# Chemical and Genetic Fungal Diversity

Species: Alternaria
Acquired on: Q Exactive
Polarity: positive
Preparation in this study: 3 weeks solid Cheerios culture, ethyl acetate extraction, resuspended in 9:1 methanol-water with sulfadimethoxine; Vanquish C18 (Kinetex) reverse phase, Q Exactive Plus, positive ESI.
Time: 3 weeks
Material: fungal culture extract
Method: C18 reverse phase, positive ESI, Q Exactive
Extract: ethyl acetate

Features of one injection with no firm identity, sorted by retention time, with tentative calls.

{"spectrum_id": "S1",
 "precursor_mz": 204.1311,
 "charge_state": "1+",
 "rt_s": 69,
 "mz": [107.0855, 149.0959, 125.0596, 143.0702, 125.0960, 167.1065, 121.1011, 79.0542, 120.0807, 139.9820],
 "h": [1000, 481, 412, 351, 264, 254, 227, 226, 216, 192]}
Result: No formula scored well. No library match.

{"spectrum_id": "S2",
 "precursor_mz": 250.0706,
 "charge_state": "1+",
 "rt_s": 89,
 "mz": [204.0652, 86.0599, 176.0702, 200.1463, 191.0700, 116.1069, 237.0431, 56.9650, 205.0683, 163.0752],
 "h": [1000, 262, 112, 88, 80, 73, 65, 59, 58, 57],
 "ion": ["C11H10NO3+ loss of CH2O2", "C4H8NO+", "C10H10NO2+ loss of C2H2O3", "", "C11H11O3+ loss of CHNO2", "", "", "", "", "C10H11O2+ loss of C2HNO3"]}
Result: Likely formula C12H11NO5 ([M+H]+, ion C12H12NO5+).

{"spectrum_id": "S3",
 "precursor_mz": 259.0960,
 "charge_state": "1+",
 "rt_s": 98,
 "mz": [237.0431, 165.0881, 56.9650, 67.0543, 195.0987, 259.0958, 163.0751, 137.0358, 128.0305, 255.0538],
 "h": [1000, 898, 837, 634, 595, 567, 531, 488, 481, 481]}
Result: The ion is C15H15O4+. A better scan would help confirm this.

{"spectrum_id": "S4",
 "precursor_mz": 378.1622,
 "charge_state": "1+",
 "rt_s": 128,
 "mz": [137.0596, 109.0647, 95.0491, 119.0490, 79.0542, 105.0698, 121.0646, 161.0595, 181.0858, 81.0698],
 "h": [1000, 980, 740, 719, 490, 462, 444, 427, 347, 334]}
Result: By mass alone: 137.0596 C8H9O2+, 121.0646 C8H9O+, 109.0647 C7H9O+, 105.0698 C8H9+, 95.0491 C6H7O+, 81.0698 C6H9+, 79.0542 C6H7+. No formula scored well. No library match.

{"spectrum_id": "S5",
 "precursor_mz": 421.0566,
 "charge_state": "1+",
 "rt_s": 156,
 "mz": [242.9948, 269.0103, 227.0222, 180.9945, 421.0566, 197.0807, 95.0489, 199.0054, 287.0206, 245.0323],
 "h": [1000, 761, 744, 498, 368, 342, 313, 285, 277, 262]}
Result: By mass alone: 95.0489 C6H7O+. No formula scored well. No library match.

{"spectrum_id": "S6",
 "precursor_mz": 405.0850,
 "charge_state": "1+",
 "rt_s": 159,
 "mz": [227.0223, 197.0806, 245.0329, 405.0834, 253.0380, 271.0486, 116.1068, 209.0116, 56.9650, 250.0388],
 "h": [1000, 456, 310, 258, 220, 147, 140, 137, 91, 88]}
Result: By mass alone: 116.1068 C6H14NO+. No formula scored well. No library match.

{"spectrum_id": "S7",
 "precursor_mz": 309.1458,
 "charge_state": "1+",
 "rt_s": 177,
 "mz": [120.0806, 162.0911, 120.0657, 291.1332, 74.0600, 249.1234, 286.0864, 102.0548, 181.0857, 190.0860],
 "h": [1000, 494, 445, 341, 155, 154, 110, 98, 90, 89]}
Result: By mass alone: 120.0806 C8H10N+, 120.0657 C4H10NO3+, 102.0548 C4H8NO2+, 74.0600 C3H8NO+. Possible markers: 120.0806 (phenylalanine immonium). No formula scored well. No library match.

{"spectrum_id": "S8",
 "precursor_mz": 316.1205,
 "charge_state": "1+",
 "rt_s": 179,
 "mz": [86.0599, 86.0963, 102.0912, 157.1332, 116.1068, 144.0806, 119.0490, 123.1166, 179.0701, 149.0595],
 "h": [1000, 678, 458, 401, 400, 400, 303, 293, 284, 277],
 "ion": ["C4H8NO+", "C5H12N+", "C5H12NO+", "", "C6H14NO+", "C10H10N+", "C8H7O+", "C9H15+", "C10H11O3+", "C9H9O2+"]}
Result: Likely formula C14H21NO5S ([M+H]+, ion C14H22NO5S+).

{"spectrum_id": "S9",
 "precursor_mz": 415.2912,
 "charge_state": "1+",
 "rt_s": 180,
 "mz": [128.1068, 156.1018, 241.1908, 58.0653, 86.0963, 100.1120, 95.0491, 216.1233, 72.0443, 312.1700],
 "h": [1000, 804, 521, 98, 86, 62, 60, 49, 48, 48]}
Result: By mass alone: 156.1018 C8H14NO2+, 128.1068 C7H14NO+, 100.1120 C6H14N+, 95.0491 C6H7O+, 86.0963 C5H12N+, 58.0653 C3H8N+. Candidate ion formulas, none certain: C20H39N4O5+ 0.11. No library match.

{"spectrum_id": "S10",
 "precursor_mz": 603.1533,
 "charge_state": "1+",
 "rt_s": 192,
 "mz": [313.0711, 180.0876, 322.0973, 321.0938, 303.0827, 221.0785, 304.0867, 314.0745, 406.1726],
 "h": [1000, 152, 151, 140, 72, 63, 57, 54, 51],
 "ion": ["", "", "C23H14O2+•", "", "", "C10H14NaO4+", "", "", ""]}
Result: Tentative composition C24H36NaO12S2+. Another ion of the same compound would help confirm this.

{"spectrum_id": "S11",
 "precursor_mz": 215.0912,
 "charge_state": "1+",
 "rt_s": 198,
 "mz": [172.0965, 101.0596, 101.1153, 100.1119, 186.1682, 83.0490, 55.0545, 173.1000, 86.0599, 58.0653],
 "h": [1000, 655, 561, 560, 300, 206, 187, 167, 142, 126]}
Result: The ion is C10H15O5+. A better scan would help confirm this.

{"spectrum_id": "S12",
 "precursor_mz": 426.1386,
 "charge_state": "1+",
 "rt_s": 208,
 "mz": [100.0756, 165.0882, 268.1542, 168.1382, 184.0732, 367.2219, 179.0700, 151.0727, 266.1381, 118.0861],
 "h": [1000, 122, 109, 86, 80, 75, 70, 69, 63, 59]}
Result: By mass alone: 168.1382 C10H18NO+, 118.0861 C5H12NO2+, 100.0756 C5H10NO+. No formula scored well. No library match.

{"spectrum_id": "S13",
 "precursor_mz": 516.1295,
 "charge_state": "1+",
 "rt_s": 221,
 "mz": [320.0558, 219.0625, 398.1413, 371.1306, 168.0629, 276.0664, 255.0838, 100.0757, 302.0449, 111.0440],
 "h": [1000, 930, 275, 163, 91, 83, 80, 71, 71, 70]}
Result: By mass alone: 111.0440 C6H7O2+, 100.0757 C5H10NO+. No formula scored well. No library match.

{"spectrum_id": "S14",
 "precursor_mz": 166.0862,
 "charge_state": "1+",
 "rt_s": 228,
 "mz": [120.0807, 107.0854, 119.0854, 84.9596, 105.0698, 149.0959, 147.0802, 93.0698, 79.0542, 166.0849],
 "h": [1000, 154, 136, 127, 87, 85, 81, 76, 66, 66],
 "ion": ["C8H10N+ loss of CH2O2", "C8H11+ loss of CHNO2", "", "", "C8H9+ loss of CH3NO2", "", "", "C7H9+ loss of C2H3NO2", "C6H7+ loss of C3H5NO2", "C9H12NO2+ (precursor)"]}
Result: Likely formula C9H11NO2 ([M+H]+, ion C9H12NO2+).
Possible structures for C9H11NO2 [M+H]+ (probability): Phenylalanine, NC(Cc1ccccc1)C(=O)O (0.21); none of these (0.79)

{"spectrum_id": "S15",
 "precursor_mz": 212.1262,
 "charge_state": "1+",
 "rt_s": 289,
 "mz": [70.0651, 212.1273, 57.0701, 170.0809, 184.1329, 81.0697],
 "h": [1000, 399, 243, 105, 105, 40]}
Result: By mass alone: 170.0809 C8H12NO3+, 70.0651 C4H8N+, 57.0701 C4H9+. Possible markers: 70.0651 (proline immonium). No formula scored well. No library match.

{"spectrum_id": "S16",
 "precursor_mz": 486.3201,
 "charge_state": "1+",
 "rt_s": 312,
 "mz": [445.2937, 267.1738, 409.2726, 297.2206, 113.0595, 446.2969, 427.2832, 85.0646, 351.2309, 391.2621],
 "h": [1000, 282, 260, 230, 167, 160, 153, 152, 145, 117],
 "ion": ["C27H41O5+ loss of C2H3N", "C19H23O+", "C27H37O3+ loss of C2H7NO2", "C21H29O+", "C6H9O2+", "", "C27H39O4+ loss of C2H5NO", "C5H9O+", "C24H31O2+", "C27H35O2+ loss of C2H9NO3"]}
Result: Tentative composition C29H44NO5+. Another ion of the same compound would help confirm this.

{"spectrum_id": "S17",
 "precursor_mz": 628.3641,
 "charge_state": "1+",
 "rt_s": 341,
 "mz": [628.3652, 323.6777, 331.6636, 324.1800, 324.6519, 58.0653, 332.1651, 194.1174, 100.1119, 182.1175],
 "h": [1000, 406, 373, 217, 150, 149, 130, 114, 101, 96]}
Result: By mass alone: 100.1119 C6H14N+, 58.0653 C3H8N+. No formula scored well. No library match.

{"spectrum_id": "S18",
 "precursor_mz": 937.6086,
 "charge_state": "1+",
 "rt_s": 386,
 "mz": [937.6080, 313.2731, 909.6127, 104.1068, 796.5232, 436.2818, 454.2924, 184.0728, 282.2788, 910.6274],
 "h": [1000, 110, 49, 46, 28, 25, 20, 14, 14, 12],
 "ion": ["C48H82N8NaO9+ (precursor)", "C19H37O3+", "C47H82N8NaO8+ loss of CO", "C5H14NO+", "", "", "", "C10H11NNaO+", "C18H36NO+", ""]}
Result: Tentative composition C48H82N8NaO9+. Another ion of the same compound would help confirm this.

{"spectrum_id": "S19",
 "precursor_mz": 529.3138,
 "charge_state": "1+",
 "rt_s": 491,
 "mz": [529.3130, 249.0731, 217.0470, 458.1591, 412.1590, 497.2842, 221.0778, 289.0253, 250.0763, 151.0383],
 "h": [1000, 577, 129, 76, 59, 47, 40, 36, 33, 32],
 "ion": ["C29H46NaO7+ (precursor)", "C11H14NaO5+", "C10H10NaO4+", "", "", "", "C10H14NaO4+", "", "", "C8H7O3+"]}
Result: Likely formula C29H46O7 ([M+Na]+, ion C29H46NaO7+).

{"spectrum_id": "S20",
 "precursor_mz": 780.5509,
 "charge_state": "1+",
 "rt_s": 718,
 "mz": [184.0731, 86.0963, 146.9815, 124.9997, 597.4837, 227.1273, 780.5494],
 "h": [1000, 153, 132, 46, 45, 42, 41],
 "ion": ["C5H15NO4P+", "C5H12N+", "", "C2H6O4P+", "C32H70O7P+", "C12H19O4+", "C44H79NO8P+ (precursor)"]}
Result: A weak lead: PC 36:5, C44H78NO8P, [M+H]+.

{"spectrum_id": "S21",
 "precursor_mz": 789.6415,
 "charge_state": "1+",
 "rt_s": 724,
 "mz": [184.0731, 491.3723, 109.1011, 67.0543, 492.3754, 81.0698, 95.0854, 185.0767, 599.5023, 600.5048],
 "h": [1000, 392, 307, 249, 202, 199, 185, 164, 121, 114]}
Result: By mass alone: 109.1011 C8H13+, 95.0854 C7H11+, 81.0698 C6H9+, 67.0543 C5H7+. No formula scored well. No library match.
